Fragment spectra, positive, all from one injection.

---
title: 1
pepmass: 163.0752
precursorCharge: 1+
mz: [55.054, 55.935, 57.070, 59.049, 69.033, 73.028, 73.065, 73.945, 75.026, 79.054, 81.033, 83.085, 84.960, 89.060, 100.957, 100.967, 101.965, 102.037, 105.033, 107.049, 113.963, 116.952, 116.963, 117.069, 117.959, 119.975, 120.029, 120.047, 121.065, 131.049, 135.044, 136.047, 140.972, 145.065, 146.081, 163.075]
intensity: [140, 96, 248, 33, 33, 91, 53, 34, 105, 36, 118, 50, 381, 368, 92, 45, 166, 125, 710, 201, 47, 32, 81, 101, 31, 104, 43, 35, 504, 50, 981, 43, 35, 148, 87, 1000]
Ion C10H11O2+, likely [M+H]+ of C10H10O2; structure open. RT 4.3 min.
Assigned peaks: 163.075 precursor | 145.065 C10H9O+ | 135.044 C8H7O2+ | 131.049 C9H7O+ | 121.065 C8H9O+ | 117.069 C9H9+ | 107.049 C7H7O+ | 105.033 C7H5O+ | 81.033 C5H5O+ | 73.028 C3H5O2+ | 55.054 C4H7+

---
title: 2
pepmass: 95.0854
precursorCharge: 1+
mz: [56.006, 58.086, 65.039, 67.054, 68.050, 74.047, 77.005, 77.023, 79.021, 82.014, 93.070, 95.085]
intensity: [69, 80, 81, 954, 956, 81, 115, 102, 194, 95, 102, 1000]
Composition C7H11+; not identified further. May be an in-source fragment. RT 4.1 min.

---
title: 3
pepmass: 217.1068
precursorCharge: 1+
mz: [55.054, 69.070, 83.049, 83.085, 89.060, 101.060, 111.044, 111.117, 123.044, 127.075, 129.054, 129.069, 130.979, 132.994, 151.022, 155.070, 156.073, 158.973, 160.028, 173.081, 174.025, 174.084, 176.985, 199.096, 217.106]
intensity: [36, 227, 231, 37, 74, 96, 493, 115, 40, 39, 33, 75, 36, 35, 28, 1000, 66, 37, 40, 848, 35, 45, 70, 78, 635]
[M+H]+ of C10H16O5; best candidate, uncertain: Lactone G (AA-DEG), O=C1CCCCC(=O)OCCOCCO1. RT 4.2 min.
Assigned peaks: 217.106 precursor | 199.096 C10H15O4+ | 173.081 C8H13O4+ | 155.070 C8H11O3+ | 111.117 C8H15+ | 111.044 C6H7O2+ | 101.060 C5H9O2+ | 89.060 C4H9O2+ | 83.049 C5H7O+ | 69.070 C5H9+
Ranked candidates for C10H16O5 [M+H]+: 0.60 Lactone G (AA-DEG), O=C1CCCCC(=O)OCCOCCO1 | 0.40 other

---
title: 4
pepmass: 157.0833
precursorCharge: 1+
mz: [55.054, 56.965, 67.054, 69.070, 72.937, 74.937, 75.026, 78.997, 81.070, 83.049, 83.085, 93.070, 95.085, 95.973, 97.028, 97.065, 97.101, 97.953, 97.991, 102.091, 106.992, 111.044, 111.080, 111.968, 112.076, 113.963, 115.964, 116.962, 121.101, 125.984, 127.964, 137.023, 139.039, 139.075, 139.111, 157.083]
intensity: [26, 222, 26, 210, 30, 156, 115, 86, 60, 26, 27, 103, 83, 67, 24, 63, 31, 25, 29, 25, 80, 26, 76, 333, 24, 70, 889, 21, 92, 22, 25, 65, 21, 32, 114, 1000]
Composition C6H14NaO3+; not identified further. Another ion of the same compound would help confirm this. Much of the strong signal is not assigned to this ion. RT 4.2 min.

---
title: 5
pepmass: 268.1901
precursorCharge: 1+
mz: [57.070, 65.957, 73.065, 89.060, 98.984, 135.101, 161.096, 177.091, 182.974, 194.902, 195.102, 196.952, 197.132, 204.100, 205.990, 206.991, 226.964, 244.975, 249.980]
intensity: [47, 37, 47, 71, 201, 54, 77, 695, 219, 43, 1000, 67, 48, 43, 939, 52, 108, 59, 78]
Ion C15H26NO3+, likely [M+NH4]+ of C15H22O3; structure open. Much of the strong signal is not assigned to this ion. RT 4.2 min.

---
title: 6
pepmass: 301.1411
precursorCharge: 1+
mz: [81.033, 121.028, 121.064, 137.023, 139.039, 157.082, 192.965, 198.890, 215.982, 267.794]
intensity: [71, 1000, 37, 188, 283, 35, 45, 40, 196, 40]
Ion formula probably C16H22NaO4+. Another ion of the same compound would help confirm this. RT 4.3 min.
Assigned peaks: 139.039 C7H7O3+ | 137.023 C7H5O3+ | 121.028 C7H5O2+ | 81.033 C5H5O+

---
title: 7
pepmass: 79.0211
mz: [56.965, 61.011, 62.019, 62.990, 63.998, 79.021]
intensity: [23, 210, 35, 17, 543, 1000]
Dimethyl sulfoxide, C[S+](C)[O-]; C2H6OS, [M+H]+. No standard was run. RT 4.1 min.
Assigned peaks: 79.021 precursor | 61.011 C2H5S+
Ranked candidates for C2H6OS [M+H]+: 0.90 Dimethyl sulfoxide, C[S+](C)[O-] | 0.10 other

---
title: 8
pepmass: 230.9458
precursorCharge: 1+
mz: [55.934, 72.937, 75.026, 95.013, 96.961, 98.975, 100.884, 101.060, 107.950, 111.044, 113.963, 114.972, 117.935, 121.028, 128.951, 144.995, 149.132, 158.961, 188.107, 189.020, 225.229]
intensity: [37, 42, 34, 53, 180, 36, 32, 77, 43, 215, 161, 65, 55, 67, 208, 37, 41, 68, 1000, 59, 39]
Reads as inorganic or metal-containing ion. A better scan would help confirm this. RT 4.1 min.

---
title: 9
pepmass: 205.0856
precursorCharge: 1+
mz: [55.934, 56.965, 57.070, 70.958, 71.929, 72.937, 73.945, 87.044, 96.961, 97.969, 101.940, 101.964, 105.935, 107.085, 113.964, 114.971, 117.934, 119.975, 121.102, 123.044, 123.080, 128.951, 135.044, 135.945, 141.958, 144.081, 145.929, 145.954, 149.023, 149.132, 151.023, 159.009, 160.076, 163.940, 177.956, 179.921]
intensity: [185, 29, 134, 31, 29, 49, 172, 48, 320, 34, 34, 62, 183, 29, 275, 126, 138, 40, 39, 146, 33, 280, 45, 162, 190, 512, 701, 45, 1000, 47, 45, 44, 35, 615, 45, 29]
Ion formula probably C12H13O3+. May be an in-source fragment. Much of the strong signal is not assigned to this ion. RT 4.1 min.

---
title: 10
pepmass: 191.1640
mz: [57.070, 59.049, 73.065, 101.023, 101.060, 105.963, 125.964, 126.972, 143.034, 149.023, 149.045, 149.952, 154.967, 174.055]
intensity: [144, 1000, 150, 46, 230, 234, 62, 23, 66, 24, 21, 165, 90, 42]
Ion C10H23O3+, likely [M+H]+ of C10H22O3; structure open. RT 4.1 min.
Assigned peaks: 101.060 C5H9O2+ | 73.065 C4H9O+ | 59.049 C3H7O+ | 57.070 C4H9+
Ranked candidates for C10H22O3 [M+H]+: 0.18 1-(1-butoxypropan-2-yloxy)propan-2-ol, CCCCOCC(C)OCC(C)O | 0.05 2-(2-butoxypropoxy)propan-1-ol, CCCCOC(C)COC(C)CO | 0.77 other

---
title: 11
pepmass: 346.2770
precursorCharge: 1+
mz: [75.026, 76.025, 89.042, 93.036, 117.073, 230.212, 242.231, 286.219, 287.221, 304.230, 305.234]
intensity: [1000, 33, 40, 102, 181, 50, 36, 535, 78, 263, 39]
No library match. Candidate ion formulas, none certain: C19H40NO2S+ (78% of fragment height). If right, neutral C19H39NO2S, [M+H]+. If C19H40NO2S+: peaks explained: 304.230 C16H34NO2S+, 286.219 C16H32NOS+, 230.212 C13H28NO2+, 117.073 C6H13S+, 93.036 C3H9OS+, 89.042 C4H9S+, 75.026 C3H7S+. Neutral losses: C3H6 to 304.230. RT 4.3 min.

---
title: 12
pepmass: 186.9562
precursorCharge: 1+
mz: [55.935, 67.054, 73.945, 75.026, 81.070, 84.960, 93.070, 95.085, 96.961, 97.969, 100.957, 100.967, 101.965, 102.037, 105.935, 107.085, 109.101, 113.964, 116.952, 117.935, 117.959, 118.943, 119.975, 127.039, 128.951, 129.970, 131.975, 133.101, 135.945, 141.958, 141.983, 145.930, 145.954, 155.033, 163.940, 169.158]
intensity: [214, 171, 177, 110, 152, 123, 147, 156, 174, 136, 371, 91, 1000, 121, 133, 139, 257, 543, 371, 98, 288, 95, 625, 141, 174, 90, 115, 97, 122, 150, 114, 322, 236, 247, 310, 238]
Reads as inorganic or metal-containing ion. RT 4.2 min.

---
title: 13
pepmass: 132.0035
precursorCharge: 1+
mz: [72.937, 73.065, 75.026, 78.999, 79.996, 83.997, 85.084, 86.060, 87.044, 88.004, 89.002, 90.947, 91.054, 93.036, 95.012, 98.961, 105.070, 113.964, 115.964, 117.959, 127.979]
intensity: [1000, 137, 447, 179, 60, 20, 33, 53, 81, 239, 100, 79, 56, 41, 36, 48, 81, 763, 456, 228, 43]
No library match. No confident formula. RT 4.1 min.

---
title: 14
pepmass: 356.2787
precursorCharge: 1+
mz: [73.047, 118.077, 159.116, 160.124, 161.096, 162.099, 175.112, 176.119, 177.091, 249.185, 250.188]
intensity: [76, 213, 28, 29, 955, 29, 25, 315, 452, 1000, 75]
Ion formula probably C20H38NO4+. RT 4.2 min.
Assigned peaks: 177.091 C11H13O2+ | 176.119 C12H16O+• | 161.096 C11H13O+ | 118.077 C9H10+•

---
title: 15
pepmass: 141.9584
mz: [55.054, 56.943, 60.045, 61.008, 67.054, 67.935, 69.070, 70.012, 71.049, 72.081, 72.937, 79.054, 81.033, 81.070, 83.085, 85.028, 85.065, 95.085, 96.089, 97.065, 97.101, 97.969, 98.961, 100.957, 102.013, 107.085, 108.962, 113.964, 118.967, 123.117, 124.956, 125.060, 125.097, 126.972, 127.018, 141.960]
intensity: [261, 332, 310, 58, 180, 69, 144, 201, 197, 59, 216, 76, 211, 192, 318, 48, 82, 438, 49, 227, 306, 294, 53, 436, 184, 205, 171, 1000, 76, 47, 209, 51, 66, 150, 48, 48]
Reads as iron adduct ion (FeC3H4NO2+). RT 4.2 min.

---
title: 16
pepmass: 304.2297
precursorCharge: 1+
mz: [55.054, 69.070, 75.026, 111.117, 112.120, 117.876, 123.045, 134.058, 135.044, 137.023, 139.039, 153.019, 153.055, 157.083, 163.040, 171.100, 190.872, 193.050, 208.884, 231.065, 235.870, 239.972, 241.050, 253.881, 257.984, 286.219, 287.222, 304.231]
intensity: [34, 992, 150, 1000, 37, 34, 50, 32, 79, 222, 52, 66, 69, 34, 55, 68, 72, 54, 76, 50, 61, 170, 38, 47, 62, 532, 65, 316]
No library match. Candidate ion formulas, none certain: C16H34NO2S+ (48% of fragment height). Neutral losses: H2O to 286.219. Low-mass fragments fit 123.045 C7H7O2+, 111.117 C8H15+, 69.070 C5H9+. RT 4.2 min.

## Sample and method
The study covers: Aspergillaceae sp., Meruliaceae sp.
Acquired on: Q Exactive Plus
Extract: 50/50 methanol/water
Material: unwetted wood shavings
Title: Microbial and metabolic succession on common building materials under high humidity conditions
